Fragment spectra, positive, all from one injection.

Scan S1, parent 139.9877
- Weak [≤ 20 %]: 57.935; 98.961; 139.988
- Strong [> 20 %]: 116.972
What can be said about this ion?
Likely inorganic or metal-containing ion. (p = 0.80). Elutes at 232 s.

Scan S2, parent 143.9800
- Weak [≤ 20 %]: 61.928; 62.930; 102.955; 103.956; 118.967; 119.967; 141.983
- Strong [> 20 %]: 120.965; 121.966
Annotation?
Likely inorganic or metal-containing ion. (p = 0.80). Elutes at 199 s.

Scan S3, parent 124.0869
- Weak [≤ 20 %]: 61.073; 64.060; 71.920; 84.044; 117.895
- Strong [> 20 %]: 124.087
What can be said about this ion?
Ion formula probably C6H10N3+. Elutes at 195 s.

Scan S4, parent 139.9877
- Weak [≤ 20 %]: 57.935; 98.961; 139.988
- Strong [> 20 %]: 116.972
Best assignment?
Likely inorganic or metal-containing ion. (p = 0.80). Elutes at 201 s.

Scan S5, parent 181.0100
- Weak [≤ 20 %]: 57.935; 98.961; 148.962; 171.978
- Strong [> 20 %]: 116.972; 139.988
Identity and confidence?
Likely inorganic or metal-containing ion. (p = 0.80). Elutes at 203 s.

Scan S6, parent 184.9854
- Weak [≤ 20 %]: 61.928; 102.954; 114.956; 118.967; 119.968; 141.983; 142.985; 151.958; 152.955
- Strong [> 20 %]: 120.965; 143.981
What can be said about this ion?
Likely inorganic or metal-containing ion. (p = 0.80). Elutes at 203 s.

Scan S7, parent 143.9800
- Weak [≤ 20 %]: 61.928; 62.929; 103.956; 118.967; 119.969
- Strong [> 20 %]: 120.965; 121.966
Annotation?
Likely inorganic or metal-containing ion. (p = 0.80). Elutes at 229 s.

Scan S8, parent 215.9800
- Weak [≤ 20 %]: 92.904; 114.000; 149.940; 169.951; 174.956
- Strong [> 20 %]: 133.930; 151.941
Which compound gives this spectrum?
Likely inorganic or metal-containing ion. (p = 0.80). Elutes at 194 s.

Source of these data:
Instrument: Q Exactive
Run type: blank
Study: Fecal characterization test dataset
Tags: feces
